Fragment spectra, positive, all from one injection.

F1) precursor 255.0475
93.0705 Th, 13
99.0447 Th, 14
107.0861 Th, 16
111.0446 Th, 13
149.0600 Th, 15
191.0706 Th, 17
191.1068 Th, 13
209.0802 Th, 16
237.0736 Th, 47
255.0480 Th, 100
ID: Small ions: 111.0446 C6H7O2+, 99.0447 C5H7O2+. No confident formula. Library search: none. Observed at 84 s.

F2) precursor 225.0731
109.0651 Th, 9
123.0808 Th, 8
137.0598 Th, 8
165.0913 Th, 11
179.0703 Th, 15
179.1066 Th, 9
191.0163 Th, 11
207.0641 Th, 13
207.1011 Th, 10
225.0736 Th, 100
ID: Neutral losses: H2O to 207.0641. Likely formula C9H14O5 ([M+Na]+, ion C9H14NaO5+). Observed at 79 s.

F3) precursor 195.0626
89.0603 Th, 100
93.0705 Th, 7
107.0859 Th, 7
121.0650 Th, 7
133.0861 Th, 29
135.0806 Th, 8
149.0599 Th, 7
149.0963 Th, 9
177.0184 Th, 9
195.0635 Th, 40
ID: Best ion formula, uncertain: C8H12NaO4+. This spectrum alone may not be enough to confirm it. Observed at 80 s.

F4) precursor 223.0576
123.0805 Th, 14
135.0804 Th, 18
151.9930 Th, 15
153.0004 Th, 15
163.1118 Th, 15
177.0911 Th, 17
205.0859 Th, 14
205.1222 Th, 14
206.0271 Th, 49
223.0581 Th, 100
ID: Likely formula C9H12O5 ([M+Na]+, ion C9H12NaO5+). Observed at 81 s.

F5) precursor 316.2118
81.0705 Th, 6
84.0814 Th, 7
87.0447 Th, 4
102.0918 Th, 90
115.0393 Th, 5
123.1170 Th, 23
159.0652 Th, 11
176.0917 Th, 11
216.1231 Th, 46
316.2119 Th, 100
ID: Tentatively COC(=O)CCC(=O)OCCN1C(C)(C)CC(O)CC1(C)C (C16H29NO5, [M+H]+). Observed at 80 s.
Structure candidates for C16H29NO5 [M+H]+, most likely first: COC(=O)CCC(=O)OCCN1C(C)(C)CC(O)CC1(C)C: 62%; C=C(CC(=O)OC)OOCCN1C(C)(C)CC(O)CC1(C)C: 7%; COC(=O)CCC(=O)OCCN1C(C)(C)CCC(O)C1(C)C: 5%; something else: 26%

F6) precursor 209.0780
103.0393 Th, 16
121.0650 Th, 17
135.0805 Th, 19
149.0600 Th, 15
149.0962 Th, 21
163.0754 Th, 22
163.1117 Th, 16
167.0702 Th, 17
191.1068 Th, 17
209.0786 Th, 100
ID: Best ion formula, uncertain: C9H14NaO4+. Observed at 82 s.

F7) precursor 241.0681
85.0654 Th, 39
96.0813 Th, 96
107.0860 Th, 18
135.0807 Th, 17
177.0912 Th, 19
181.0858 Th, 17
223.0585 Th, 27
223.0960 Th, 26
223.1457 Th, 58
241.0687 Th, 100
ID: Neutral losses: H2O to 223.0585. Likely formula C9H14O6 ([M+Na]+, ion C9H14NaO6+). Observed at 82 s.

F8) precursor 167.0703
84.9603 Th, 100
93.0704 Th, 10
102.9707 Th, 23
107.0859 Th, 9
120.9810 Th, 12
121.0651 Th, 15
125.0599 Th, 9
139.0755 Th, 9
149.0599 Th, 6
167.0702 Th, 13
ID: Neutral losses: CH2O2 to 121.0651. Fragments: 121.0651 C8H9O+, 93.0704 C7H9+. Likely formula C9H10O3 ([M+H]+, ion C9H11O3+). Much of the strong signal is not assigned to this ion. Observed at 78 s.

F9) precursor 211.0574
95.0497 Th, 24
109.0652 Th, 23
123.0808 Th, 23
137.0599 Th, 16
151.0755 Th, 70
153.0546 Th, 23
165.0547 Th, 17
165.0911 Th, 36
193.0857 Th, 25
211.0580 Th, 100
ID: Small ions: 109.0652 C7H9O+, 95.0497 C6H7O+. No confident formula. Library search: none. Observed at 84 s.

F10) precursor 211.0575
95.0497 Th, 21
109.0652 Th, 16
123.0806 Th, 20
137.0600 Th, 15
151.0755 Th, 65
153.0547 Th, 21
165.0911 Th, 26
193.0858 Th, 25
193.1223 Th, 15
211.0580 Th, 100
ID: Small ions: 109.0652 C7H9O+, 95.0497 C6H7O+. No confident formula. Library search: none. Observed at 78 s.

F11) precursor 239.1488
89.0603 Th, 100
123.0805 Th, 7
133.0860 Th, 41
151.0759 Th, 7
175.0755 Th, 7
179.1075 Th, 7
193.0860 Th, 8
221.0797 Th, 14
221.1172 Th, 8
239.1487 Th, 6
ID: Assigned ions: 151.0759 C9H11O2+, 133.0860 C6H13O3+, 89.0603 C4H9O2+. Tentatively pentaethylene glycol, OCCOCCOCCOCCOCCO or a related isomer (C10H22O6, [M+H]+). Class: Organooxygen compounds. Observed at 80 s.
Structure candidates for C10H22O6 [M+H]+, most likely first: pentaethylene glycol, OCCOCCOCCOCCOCCO: 43%; something else: 57%

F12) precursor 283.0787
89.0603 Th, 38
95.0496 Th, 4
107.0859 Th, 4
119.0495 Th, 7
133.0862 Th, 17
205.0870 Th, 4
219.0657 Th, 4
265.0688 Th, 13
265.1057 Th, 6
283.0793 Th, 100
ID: Neutral losses: H2O to 265.0688. Likely formula C11H16O7 ([M+Na]+, ion C11H16NaO7+). Observed at 77 s.

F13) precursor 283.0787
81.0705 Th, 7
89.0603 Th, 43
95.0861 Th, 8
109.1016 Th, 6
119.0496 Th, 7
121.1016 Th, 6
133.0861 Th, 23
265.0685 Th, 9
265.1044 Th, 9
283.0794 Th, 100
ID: Neutral losses: H2O to 265.0685. Likely formula C11H16O7 ([M+Na]+, ion C11H16NaO7+). Observed at 83 s.

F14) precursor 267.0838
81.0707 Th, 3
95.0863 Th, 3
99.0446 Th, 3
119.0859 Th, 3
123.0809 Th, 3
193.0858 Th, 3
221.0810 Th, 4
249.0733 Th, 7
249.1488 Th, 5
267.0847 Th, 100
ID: Neutral losses: H2O to 249.0733. Main product ions: 249.0733 C11H14NaO5+, 193.0858 C11H13O3+, 119.0859 C9H11+, 99.0446 C5H7O2+, 95.0863 C7H11+, 81.0707 C6H9+. Best ion formula, uncertain: C11H16NaO6+. Observed at 78 s.

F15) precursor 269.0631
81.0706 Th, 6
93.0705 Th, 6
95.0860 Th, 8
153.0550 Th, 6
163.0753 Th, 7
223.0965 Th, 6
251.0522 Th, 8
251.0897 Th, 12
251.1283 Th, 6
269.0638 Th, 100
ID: Neutral losses: H2O to 251.0522. Likely formula C10H14O7 ([M+Na]+, ion C10H14NaO7+). Observed at 84 s.

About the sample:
Study organism: Lingulodinium
MS platform: Q Exactive
Method: positive mode
Material: sea spray aerosol (PPL extracted)
Setting: coastal pier, red tide bloom
Project: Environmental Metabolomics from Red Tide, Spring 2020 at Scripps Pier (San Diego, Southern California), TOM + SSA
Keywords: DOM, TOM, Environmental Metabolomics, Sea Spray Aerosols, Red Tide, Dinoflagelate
